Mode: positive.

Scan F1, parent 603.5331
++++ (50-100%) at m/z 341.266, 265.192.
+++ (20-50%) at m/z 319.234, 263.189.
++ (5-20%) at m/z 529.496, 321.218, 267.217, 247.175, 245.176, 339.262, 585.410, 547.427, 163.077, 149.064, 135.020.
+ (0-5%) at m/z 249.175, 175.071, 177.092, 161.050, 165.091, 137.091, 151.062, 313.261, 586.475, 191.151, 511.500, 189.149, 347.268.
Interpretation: The ion is C39H71O4+. A better scan would help confirm this. Retention time: 1692 s.

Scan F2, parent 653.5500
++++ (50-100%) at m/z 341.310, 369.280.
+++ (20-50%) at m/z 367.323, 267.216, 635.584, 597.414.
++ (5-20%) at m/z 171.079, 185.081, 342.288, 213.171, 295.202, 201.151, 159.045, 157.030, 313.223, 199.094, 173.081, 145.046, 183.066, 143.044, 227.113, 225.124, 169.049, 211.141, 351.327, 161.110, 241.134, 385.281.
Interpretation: The ion is C43H73O4+. A better scan would help confirm this. Some main peaks are unassigned, so the spectrum may be mixed. Retention time: 1693 s.

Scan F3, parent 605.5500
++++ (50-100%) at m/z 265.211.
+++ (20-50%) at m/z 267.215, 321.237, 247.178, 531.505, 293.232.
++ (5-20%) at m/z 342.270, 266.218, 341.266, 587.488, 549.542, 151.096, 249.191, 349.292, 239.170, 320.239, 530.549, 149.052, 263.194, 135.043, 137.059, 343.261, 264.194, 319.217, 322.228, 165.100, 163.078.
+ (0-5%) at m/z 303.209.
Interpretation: Ion formula probably C39H73O4+. A better scan would help confirm this. Some main peaks are unassigned, so the spectrum may be mixed. Retention time: 1694 s.

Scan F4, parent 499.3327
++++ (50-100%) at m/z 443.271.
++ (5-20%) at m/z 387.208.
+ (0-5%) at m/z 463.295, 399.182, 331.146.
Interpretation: Precursor loses C4H8 to 443.271. Formula candidates: C31H48O3P+, score 0.10. Retention time: 1701 s.

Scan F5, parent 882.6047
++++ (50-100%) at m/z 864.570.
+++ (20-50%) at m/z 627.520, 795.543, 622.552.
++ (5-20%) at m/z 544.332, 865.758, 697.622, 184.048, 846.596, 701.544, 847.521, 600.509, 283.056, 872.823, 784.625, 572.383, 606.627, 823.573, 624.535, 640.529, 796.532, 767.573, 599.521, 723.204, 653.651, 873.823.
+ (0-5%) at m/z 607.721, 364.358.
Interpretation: Ion formula probably C45H89NO13P+. This ion alone may not settle the call. Retention time: 1702 s.
Peaks:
- 364.358 C24H46NO+
- 600.509 C35H71NO4P+
- 622.552 C35H77NO5P+
- 627.520 C37H71O7+
- 640.529 C34H75NO7P+
- 795.543 C44H78NO9P+•
- 796.532 C40H79NO12P+ (loss of C5H10O)
- 864.570 C45H85O13P+•

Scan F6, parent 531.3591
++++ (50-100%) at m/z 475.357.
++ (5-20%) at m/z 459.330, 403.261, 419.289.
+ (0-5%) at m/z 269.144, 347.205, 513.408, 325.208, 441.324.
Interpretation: Ion formula probably C32H52O4P+. A better scan would help confirm this. Some main peaks are unassigned, so the spectrum may be mixed. Retention time: 1708 s.

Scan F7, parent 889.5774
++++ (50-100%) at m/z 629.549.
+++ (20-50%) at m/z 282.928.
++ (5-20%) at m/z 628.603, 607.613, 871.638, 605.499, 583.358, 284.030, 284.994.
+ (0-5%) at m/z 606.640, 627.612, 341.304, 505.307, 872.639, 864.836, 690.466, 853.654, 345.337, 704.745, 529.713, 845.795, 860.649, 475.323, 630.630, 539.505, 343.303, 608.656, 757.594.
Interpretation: Likely the lipid PI 38:3 (C47H85O13P, [M+H]+). Retention time: 1711 s.
Peaks:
- 341.304 C21H41O3+
- 583.358 C28H56O10P+
- 605.499 C34H69O8+
- 629.549 C41H73O4+

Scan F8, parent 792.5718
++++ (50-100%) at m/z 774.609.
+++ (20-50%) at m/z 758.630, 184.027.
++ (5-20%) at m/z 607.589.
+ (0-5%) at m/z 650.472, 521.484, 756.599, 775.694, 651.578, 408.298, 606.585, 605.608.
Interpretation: Ion formula probably C42H83NO10P+. A better scan would help confirm this. Some main peaks are unassigned, so the spectrum may be mixed. Retention time: 1726 s.

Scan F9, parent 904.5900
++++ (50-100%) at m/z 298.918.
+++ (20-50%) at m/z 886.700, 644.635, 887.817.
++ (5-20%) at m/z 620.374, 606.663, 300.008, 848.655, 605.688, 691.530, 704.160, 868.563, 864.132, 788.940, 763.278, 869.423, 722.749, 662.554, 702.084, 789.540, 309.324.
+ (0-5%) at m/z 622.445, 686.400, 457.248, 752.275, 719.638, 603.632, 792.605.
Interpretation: Ion formula probably C47H87NO13P+. Some main peaks are unassigned, so the spectrum may be mixed. Retention time: 1731 s.

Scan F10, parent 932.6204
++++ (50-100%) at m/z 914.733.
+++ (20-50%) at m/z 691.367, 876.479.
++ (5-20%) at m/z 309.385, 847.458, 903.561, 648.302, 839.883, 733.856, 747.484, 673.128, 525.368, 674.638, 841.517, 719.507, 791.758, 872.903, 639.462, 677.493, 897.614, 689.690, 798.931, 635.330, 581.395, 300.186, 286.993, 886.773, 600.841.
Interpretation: Ion formula probably C49H91NO13P+. Some main peaks are unassigned, so the spectrum may be mixed. Retention time: 1732 s.

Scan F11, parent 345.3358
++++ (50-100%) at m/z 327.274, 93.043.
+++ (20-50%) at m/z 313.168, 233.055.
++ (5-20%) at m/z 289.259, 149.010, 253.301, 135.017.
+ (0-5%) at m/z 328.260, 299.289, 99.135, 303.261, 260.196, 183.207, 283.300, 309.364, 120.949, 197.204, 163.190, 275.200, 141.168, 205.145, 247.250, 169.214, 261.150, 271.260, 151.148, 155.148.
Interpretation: Ion formula probably C21H45O3+. A better scan would help confirm this. Some main peaks are unassigned, so the spectrum may be mixed. Retention time: 1734 s.

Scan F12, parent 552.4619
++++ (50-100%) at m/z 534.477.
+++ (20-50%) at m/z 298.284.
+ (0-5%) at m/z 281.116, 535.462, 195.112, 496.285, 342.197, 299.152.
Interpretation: Ion formula probably C33H62NO5+. A better scan would help confirm this. Retention time: 1736 s.

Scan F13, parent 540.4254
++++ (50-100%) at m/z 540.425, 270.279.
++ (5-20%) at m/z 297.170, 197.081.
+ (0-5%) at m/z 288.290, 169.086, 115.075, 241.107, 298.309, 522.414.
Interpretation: Ion formula probably C31H58NO6+. A better scan would help confirm this. Retention time: 1737 s.
Peaks:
- 197.081 C10H13O4+
- 270.279 C17H36NO+
- 297.170 C16H25O5+
- 540.425 C31H58NO6+ (precursor)

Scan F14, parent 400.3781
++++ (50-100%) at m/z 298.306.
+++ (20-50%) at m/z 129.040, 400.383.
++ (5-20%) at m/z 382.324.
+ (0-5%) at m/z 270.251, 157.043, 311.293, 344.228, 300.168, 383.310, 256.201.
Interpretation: Ion formula probably C24H50NO3+. A better scan would help confirm this. Some main peaks are unassigned, so the spectrum may be mixed. Retention time: 1742 s.

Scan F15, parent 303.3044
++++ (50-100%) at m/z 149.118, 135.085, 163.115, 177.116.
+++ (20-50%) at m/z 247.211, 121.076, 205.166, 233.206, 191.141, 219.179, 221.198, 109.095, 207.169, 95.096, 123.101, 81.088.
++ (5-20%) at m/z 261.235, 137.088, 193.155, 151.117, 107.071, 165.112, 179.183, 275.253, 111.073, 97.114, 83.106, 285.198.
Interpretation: The ion is C22H39+. A better scan would help confirm this. Some main peaks are unassigned, so the spectrum may be mixed. Retention time: 1743 s.

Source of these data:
Species: Homo sapiens
Mass spectrometer: LTQ Orbitrap Velos
Preparation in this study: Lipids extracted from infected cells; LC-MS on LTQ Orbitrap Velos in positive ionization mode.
Sample: time: 24 h post-infection; method: lipidomics, positive ionization, LTQ Orbitrap Velos; material: cells; treatment: icSARS-CoV delta ORF6 mutant infection; dose: MOI 5; strain: 2B4
Project: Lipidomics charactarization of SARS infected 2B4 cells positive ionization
Keywords: proteomics
